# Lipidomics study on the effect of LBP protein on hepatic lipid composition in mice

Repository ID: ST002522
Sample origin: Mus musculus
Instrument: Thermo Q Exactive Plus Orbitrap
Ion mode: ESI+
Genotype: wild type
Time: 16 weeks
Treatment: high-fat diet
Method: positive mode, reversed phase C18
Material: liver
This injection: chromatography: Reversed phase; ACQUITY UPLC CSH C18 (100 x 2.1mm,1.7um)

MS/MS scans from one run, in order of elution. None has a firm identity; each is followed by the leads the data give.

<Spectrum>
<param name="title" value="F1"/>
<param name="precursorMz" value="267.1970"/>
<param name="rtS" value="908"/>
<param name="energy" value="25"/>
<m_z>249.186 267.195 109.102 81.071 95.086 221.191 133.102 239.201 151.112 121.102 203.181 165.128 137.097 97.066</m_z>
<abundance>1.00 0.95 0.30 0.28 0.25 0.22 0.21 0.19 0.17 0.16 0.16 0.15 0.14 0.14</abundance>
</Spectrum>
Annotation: Mass differences fit CH2O2 to 221.191, CH2O2 + H2O to 203.181. Low-mass fragments fit 137.097 C9H13O+, 109.102 C8H13+, 97.066 C6H9O+, 95.086 C7H11+, 81.071 C6H9+.

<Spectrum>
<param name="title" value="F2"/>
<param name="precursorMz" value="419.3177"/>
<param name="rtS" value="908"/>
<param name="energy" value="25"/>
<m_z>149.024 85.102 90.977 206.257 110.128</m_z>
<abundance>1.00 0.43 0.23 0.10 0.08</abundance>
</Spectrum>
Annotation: [M+H]+ of C26H42O4; probably Diisononyl phthalate, CC(C)CCCCCCOC(=O)c1ccccc1C(=O)OCCCCCCC(C)C or a near isomer. Likely class: Benzene and substituted derivatives. Estimated probability 0.81.
Structure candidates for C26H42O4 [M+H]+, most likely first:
- Diisononyl phthalate, CC(C)CCCCCCOC(=O)c1ccccc1C(=O)OCCCCCCC(C)C, p=0.38
- Dinonyl phthalate, CCCCCCCCCOC(=O)c1ccccc1C(=O)OCCCCCCCCC, p=0.08
- Octyl decyl phthalate, CCCCCCCCCCOC(=O)c1ccccc1C(=O)OCCCCCCCC, p=0.07
- bis(2-ethylheptyl) benzene-1,2-dicarboxylate, CCCCCC(CC)COC(=O)c1ccccc1C(=O)OCC(CC)CCCCC, p=0.04
- not listed, p=0.43
Annotated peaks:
- m/z 85.102 C6H13+
- m/z 149.024 C8H5O3+

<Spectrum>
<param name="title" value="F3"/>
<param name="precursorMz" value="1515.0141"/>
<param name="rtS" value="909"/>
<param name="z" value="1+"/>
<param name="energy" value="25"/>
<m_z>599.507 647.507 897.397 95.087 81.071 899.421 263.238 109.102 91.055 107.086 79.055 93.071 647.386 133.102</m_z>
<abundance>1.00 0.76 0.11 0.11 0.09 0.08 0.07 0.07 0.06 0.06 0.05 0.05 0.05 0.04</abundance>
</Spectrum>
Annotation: Tentative composition C85H146NO17P2+. Some main peaks are unassigned, so the spectrum may be mixed.

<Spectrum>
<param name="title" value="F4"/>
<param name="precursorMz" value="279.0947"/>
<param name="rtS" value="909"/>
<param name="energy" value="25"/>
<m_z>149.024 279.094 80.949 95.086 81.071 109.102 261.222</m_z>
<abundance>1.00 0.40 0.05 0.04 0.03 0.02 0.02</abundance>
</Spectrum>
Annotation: Tentative composition C18H16OP+. A better scan would help confirm this. Some main peaks are unassigned, so the spectrum may be mixed. The spectrum may be mixed.

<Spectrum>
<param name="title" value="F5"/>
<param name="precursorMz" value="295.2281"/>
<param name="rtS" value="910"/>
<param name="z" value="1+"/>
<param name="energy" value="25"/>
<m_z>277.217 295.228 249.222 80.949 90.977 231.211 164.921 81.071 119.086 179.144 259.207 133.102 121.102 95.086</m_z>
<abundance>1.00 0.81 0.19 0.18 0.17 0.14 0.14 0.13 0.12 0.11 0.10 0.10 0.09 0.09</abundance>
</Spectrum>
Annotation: Ion formula C18H31O3+; adduct and structure open.

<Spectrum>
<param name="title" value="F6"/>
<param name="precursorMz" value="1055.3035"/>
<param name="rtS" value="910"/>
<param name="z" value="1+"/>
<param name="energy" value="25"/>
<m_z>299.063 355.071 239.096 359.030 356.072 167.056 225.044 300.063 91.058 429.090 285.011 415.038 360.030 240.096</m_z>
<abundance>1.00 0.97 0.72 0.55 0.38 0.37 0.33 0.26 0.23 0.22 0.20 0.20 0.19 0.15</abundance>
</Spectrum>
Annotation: Likely siloxane background ion. Estimated probability 0.95.

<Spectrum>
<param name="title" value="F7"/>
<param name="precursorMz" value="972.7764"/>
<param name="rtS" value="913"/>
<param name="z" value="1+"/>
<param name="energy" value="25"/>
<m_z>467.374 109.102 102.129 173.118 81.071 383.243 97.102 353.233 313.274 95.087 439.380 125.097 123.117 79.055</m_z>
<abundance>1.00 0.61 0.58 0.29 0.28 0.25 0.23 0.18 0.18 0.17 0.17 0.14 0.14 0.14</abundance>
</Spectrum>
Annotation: Low-mass fragments fit 125.097 C8H13O+, 123.117 C9H15+, 109.102 C8H13+, 102.129 C6H16N+, 97.102 C7H13+, 95.087 C7H11+, 81.071 C6H9+, 79.055 C6H7+.

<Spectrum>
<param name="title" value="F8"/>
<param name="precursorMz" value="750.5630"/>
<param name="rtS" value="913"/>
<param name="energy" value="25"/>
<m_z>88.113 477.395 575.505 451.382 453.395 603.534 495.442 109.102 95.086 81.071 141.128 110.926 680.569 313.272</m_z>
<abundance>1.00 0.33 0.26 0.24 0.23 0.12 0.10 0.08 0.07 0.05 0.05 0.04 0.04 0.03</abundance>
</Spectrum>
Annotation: Low-mass fragments fit 109.102 C8H13+, 95.086 C7H11+, 88.113 C5H14N+, 81.071 C6H9+.

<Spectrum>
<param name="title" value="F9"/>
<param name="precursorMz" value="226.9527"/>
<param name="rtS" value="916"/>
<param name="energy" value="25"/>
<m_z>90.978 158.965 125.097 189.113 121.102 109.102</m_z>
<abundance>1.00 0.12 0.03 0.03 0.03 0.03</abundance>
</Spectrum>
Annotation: Probably not a sample metabolite as such: salt cluster ion, C3HO4F3Na3+. Estimated probability 0.97.

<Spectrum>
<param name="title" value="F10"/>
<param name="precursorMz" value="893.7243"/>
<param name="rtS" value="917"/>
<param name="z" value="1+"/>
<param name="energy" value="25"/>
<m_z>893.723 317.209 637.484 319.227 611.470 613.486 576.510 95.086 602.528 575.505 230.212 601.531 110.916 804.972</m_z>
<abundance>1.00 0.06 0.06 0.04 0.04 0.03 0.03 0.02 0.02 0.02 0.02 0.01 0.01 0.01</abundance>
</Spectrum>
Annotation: Tentative composition C55H98NaO7+. Estimated probability 0.65.
Annotated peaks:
- m/z 95.086 C7H11+
- m/z 319.227 C18H32NaO3+
- m/z 575.505 C35H68NaO4+
- m/z 637.484 C39H66NaO5+
- m/z 893.723 precursor

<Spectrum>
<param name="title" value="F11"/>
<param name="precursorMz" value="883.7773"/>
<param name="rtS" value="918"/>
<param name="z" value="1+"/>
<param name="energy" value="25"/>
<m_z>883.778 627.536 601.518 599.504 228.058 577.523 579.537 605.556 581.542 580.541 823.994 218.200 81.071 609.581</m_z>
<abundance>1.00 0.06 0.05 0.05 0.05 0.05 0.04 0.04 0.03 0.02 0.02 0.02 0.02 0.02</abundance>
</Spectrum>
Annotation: Tentative composition C55H104NaO6+.
Annotated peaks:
- m/z 81.071 C6H9+
- m/z 599.504 C37H68NaO4+
- m/z 605.556 C39H73O4+
- m/z 627.536 C39H72NaO4+
- m/z 883.778 precursor

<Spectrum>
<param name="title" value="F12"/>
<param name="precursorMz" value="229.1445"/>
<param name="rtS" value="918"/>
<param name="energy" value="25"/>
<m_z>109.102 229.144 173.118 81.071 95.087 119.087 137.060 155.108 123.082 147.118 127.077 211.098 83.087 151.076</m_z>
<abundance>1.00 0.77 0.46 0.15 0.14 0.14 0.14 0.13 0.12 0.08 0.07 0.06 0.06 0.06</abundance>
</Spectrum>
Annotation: Low-mass fragments fit 155.108 C9H15O2+, 123.082 C8H11O+, 109.102 C8H13+, 95.087 C7H11+, 83.087 C6H11+, 81.071 C6H9+.

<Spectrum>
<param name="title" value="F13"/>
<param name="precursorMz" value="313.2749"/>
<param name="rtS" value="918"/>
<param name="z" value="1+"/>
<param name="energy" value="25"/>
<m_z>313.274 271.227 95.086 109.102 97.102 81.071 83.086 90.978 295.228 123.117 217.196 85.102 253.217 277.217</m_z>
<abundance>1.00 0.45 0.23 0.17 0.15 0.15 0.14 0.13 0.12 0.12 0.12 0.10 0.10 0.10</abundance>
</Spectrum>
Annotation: Ion formula C19H37O3+; adduct and structure open. Estimated probability 0.99.
Annotated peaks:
- m/z 81.071 C6H9+
- m/z 83.086 C6H11+
- m/z 85.102 C6H13+
- m/z 95.086 C7H11+
- m/z 97.102 C7H13+
- m/z 109.102 C8H13+
- m/z 123.117 C9H15+
- m/z 313.274 precursor

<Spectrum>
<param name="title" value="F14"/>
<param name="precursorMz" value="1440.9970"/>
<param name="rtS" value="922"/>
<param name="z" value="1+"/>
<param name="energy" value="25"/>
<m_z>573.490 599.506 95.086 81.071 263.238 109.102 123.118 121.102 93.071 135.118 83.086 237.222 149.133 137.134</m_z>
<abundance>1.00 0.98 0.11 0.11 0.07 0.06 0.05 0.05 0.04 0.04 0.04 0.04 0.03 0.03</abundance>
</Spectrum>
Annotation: Tentative composition C79H144NO17P2+. Some main peaks are unassigned, so the spectrum may be mixed.

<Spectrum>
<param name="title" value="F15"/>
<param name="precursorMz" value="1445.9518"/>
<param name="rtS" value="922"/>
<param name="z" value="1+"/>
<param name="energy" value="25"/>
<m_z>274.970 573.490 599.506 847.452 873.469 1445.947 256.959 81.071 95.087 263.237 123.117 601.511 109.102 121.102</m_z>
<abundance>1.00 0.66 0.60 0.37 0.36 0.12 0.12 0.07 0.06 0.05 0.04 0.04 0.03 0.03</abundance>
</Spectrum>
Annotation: Tentative composition C79H140NaO17P2+. Some main peaks are unassigned, so the spectrum may be mixed.

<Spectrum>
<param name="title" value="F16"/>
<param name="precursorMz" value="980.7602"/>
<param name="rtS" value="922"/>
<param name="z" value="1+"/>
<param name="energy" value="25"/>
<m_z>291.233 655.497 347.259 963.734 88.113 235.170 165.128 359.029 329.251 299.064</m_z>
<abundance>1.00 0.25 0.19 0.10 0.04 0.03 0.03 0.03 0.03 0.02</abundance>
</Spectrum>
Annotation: Tentative composition C60H102NO9+.

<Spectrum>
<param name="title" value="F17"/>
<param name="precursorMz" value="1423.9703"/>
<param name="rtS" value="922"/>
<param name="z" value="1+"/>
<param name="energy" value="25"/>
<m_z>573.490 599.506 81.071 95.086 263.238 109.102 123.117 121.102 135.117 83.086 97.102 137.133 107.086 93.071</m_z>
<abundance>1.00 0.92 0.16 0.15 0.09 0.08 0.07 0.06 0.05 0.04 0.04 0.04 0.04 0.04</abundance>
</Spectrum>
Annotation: Ion formula C79H141O17P2+; adduct and structure open. Some main peaks are unassigned, so the spectrum may be mixed.

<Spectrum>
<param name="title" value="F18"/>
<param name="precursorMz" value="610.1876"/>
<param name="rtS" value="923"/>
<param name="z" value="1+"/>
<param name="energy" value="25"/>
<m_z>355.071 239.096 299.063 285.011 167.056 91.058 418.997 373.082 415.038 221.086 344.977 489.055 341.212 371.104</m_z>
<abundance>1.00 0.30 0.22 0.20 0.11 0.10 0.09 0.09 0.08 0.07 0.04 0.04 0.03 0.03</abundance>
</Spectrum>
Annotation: Likely siloxane background ion. Estimated probability 0.95.

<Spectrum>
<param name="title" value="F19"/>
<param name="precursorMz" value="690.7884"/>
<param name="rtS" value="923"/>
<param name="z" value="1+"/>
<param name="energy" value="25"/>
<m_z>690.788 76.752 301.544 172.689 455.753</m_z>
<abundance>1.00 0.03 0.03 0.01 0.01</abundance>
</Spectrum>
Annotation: Tentative composition C48H100N+. A better scan would help confirm this.

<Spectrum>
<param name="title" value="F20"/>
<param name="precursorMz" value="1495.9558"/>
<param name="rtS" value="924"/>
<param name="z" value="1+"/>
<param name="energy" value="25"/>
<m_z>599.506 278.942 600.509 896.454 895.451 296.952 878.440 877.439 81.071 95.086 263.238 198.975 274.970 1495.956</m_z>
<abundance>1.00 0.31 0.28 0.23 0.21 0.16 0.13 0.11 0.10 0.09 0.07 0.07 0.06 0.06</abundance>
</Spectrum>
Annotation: Low-mass fragments fit 95.086 C7H11+, 81.071 C6H9+.

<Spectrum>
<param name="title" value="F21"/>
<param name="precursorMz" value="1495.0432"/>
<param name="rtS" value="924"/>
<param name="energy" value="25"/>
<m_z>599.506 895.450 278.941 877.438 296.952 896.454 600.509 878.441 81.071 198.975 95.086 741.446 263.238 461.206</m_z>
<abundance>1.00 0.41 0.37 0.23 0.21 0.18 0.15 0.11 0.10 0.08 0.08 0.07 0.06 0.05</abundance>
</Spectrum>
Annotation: Tentative composition C83H150NO17P2+. A better scan would help confirm this. Some main peaks are unassigned, so the spectrum may be mixed. The spectrum may be mixed.

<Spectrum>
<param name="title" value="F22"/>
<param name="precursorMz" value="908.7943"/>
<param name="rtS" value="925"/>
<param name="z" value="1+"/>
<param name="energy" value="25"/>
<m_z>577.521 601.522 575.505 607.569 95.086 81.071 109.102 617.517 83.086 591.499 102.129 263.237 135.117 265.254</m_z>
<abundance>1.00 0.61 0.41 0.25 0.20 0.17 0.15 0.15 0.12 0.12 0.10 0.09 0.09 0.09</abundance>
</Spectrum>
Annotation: Ion formula C55H106NO8+; adduct and structure open.

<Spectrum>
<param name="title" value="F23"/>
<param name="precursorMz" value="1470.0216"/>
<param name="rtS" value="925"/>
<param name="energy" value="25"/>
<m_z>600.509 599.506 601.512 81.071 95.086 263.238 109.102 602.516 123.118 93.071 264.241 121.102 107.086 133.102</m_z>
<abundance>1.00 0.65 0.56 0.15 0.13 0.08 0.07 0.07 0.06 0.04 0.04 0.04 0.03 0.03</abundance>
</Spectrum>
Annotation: Low-mass fragments fit 123.118 C9H15+, 109.102 C8H13+, 95.086 C7H11+, 81.071 C6H9+.

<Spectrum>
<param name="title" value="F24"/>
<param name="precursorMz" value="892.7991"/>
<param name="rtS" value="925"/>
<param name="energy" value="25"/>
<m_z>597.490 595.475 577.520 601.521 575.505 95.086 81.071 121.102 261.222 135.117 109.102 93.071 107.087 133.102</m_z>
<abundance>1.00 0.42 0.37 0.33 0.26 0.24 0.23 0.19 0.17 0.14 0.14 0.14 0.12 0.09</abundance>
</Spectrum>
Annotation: Ion formula C55H106NO7+; adduct and structure open. The spectrum may be mixed.

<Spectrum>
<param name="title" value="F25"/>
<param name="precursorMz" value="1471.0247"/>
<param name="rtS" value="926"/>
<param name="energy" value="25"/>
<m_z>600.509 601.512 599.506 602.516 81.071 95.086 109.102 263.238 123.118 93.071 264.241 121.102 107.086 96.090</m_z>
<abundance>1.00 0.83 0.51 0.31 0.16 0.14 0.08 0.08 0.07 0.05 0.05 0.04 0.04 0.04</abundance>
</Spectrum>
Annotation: Low-mass fragments fit 123.118 C9H15+, 109.102 C8H13+, 95.086 C7H11+, 81.071 C6H9+.

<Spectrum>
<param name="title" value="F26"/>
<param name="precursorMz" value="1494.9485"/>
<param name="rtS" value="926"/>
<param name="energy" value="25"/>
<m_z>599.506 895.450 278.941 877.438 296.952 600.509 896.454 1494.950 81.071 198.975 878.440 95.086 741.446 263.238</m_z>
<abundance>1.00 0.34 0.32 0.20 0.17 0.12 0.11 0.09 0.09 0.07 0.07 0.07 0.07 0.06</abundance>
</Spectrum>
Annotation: Low-mass fragments fit 95.086 C7H11+, 81.071 C6H9+. The spectrum may be mixed.

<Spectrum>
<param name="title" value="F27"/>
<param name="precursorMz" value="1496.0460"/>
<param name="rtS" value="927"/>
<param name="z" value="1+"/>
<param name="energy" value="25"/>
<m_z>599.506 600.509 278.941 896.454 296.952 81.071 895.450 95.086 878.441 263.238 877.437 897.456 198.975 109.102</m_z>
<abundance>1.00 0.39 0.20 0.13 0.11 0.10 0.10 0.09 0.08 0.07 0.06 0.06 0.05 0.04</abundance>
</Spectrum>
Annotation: Tentative composition C83H150NO17P2+. The selected precursor is its M+1 isotope peak.

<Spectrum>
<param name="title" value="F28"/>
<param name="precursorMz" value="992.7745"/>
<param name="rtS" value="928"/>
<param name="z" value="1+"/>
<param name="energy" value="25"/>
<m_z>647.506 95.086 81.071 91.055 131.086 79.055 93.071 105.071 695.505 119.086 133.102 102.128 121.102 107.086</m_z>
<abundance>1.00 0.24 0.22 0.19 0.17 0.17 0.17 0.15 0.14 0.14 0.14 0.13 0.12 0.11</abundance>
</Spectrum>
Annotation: Ion formula C65H102NO6+; adduct and structure open. Likely class: Glycerolipids. Estimated probability 1.00.
Annotated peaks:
- m/z 79.055 C6H7+
- m/z 81.071 C6H9+
- m/z 91.055 C7H7+
- m/z 93.071 C7H9+
- m/z 95.086 C7H11+
- m/z 105.071 C8H9+
- m/z 107.086 C8H11+
- m/z 119.086 C9H11+
- m/z 121.102 C9H13+
- m/z 131.086 C10H11+
- m/z 133.102 C10H13+

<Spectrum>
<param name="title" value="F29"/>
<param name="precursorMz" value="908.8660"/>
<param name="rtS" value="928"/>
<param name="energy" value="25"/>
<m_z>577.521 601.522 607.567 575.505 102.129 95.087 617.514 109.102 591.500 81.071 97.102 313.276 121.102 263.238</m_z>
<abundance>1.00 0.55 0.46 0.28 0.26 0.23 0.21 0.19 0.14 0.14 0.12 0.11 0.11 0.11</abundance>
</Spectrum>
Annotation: Ion formula C57H114NO6+; adduct and structure open. The spectrum may be mixed.
